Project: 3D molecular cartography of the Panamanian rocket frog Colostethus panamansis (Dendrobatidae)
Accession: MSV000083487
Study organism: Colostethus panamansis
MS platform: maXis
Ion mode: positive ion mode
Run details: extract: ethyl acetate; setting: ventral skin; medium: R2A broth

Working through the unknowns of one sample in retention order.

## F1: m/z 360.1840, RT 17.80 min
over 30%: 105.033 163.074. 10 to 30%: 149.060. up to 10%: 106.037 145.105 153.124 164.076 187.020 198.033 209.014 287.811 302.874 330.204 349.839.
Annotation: Ranked ion formulas (unconfirmed): C17H30NO5S+ 0.25.

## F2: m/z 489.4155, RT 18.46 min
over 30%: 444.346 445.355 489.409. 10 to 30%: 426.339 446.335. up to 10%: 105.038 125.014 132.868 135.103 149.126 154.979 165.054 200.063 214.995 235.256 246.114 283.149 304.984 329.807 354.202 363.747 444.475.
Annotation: Ranked ion formulas (unconfirmed): C28H57O6+ 0.17.

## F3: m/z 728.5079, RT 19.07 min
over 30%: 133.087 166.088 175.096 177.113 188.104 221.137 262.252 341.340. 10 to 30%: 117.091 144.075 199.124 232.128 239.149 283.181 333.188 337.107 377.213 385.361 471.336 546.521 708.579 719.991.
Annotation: Low-mass fragments fit 144.075 C5H10N3O2+.

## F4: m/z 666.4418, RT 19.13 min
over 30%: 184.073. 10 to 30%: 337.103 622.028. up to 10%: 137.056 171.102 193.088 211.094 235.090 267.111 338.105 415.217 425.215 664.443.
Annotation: Ion formula probably C33H65NO10P+. A better scan would help confirm this.
Fragment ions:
- 184.073 = C5H15NO4P+

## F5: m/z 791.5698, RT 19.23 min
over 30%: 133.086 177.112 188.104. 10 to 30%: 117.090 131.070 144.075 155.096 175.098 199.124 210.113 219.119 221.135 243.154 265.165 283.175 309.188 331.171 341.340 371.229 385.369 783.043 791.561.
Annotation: Low-mass fragments fit 144.075 C5H10N3O2+.

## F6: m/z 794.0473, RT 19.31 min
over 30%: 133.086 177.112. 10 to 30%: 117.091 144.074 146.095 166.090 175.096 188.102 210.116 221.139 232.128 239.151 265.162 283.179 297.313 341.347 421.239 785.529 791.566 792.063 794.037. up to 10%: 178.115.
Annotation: No annotation.

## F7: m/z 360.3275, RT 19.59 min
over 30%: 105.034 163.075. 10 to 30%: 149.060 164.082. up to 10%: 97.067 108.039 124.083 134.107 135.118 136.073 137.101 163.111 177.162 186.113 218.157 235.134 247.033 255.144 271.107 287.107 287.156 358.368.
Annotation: Ion formula C22H43NNaO+; adduct and structure open. This ion alone may not settle the call. Some main peaks are unassigned, so the spectrum may be mixed.

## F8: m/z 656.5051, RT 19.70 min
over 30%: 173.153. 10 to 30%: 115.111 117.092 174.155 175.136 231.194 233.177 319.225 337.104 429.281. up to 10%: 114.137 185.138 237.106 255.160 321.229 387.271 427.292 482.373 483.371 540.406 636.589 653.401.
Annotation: Ranked ion formulas (unconfirmed): C44H66NO3+ 0.26; C37H70NO8+ 0.17.

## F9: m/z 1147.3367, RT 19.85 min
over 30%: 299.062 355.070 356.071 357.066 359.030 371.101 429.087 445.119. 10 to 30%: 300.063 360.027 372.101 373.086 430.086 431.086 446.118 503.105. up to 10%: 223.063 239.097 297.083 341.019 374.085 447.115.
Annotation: Likely siloxane background ion.

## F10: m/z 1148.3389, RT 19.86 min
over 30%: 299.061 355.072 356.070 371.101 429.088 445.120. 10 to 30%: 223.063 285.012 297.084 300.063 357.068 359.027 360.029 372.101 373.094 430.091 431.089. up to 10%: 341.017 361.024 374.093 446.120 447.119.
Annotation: Likely siloxane background ion.

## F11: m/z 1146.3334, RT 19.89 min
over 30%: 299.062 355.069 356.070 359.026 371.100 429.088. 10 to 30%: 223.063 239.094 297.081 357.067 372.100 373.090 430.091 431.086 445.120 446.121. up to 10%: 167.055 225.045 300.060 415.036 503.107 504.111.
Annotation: Likely siloxane background ion.
